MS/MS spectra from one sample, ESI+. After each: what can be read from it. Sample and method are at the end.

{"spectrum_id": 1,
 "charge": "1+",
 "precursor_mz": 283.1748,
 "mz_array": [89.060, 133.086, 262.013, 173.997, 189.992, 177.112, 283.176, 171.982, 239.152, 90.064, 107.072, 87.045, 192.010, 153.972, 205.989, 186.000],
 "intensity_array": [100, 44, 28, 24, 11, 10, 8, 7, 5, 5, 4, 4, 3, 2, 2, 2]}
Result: Tentatively Hexaethylene glycol, OCCOCCOCCOCCOCCOCCO (C12H26O7, [M+H]+). Likely class: Organooxygen compounds. (p = 0.69). RT 77 s.
Possible structures for C12H26O7 [M+H]+ (probability): Hexaethylene glycol, OCCOCCOCCOCCOCCOCCO: 0.69; not listed: 0.31
Peak assignments: 283.176 C12H27O7+ precursor; 177.112 C8H17O4+; 133.086 C6H13O3+; 107.072 C4H11O3+; 89.060 C4H9O2+

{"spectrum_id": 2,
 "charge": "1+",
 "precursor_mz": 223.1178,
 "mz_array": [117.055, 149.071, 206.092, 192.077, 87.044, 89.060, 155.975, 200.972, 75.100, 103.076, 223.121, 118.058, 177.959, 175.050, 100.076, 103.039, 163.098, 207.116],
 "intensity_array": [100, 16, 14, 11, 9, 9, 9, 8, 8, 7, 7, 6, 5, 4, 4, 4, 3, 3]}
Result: [M+H]+ of C9H18O6; a weak lead is 2-[2-[2-(2-hydroxyethoxy)ethoxy]ethoxy]ethyl formate, O=COCCOCCOCCOCCO or something close to it. A better scan would help confirm this. (p = 0.50). RT 78 s.
Possible structures for C9H18O6 [M+H]+ (probability): 2-[2-[2-(2-hydroxyethoxy)ethoxy]ethoxy]ethyl formate, O=COCCOCCOCCOCCO: 0.27; not listed: 0.73
Peak assignments: 223.121 C9H19O6+ precursor; 117.055 C5H9O3+; 103.076 C5H11O2+; 103.039 C4H7O3+; 89.060 C4H9O2+; 87.044 C4H7O2+

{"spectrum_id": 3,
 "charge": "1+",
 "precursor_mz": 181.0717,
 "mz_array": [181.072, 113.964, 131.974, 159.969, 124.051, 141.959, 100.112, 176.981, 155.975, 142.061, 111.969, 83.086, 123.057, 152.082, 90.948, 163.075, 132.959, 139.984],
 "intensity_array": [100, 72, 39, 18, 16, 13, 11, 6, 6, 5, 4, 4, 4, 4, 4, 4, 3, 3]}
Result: Composition C7H9N4O2+; not identified further. Much of the strong signal is not assigned to this ion. RT 78 s.

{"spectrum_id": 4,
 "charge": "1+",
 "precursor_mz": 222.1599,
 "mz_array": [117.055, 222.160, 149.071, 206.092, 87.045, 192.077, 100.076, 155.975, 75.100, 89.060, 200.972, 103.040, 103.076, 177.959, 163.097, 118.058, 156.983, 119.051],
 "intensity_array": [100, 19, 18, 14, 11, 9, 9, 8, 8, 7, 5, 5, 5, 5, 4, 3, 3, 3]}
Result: C12H20N3O+; most likely C12H19N3O as [M+H]+. No structure assigned. Much of the strong signal is not assigned to this ion. RT 78 s.

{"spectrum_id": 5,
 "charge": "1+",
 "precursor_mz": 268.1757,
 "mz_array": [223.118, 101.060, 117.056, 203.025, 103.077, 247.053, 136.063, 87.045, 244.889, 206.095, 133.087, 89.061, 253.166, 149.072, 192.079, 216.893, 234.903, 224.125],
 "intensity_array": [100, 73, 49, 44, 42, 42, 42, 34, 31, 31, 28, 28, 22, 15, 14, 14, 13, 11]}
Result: Composition C11H26NO6+; not identified further. A better scan would help confirm this. RT 81 s.

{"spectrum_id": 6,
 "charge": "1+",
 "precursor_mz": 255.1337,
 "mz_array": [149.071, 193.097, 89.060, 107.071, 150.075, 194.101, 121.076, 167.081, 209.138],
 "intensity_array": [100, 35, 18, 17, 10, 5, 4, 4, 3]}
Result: [M+H]+ of C12H18N2O4; a weak lead is Cc1ccc(NC(=O)OCCOCCO)cc1N or something close to it. Likely class: Benzene and substituted derivatives. (p = 0.51). RT 82 s.
Possible structures for C12H18N2O4 [M+H]+ (probability): Cc1ccc(NC(=O)OCCOCCO)cc1N: 0.39; Cc1ccc(N)cc1NC(=O)OCCOCCO: 0.21; Cc1c(N)cccc1NC(=O)OCCOCCO: 0.15; not listed: 0.25
Peak assignments: 193.097 C10H13N2O2+; 167.081 C8H11N2O2+; 149.071 C8H9N2O+; 121.076 C7H9N2+; 107.071 C4H11O3+; 89.060 C4H9O2+

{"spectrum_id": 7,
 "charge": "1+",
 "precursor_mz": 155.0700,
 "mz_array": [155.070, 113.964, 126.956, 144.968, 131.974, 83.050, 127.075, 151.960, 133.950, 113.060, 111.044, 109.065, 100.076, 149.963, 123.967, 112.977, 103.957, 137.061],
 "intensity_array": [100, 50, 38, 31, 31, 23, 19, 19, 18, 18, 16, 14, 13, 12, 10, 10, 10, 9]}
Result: Tentative composition C8H11O3+. A better scan would help confirm this. Much of the strong signal is not assigned to this ion. RT 83 s.

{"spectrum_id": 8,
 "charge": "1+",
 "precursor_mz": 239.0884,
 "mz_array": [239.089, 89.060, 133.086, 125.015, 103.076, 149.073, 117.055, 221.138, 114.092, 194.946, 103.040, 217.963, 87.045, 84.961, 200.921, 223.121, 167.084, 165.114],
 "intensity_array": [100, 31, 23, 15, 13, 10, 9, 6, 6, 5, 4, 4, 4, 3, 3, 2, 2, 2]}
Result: Tentatively Lactone G (AA-DEG), O=C1CCCCC(=O)OCCOCCO1 (C10H16O5, [M+Na]+). Another ion of the same compound would help confirm this. (p = 0.58). RT 85 s.
Peak assignments: 239.089 C10H16NaO5+ precursor; 133.086 C6H13O3+; 117.055 C5H9O3+; 103.076 C5H11O2+; 103.040 C4H7O3+; 89.060 C4H9O2+; 87.045 C4H7O2+

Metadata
Sample origin: Homo sapiens
Acquired on: Q Exactive
Preparation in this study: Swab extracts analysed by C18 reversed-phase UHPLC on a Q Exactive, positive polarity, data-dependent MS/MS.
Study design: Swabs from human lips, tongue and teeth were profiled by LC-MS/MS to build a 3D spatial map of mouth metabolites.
Method: C18 RP-UHPLC, Q Exactive, positive mode
Material: mouth swab
Study: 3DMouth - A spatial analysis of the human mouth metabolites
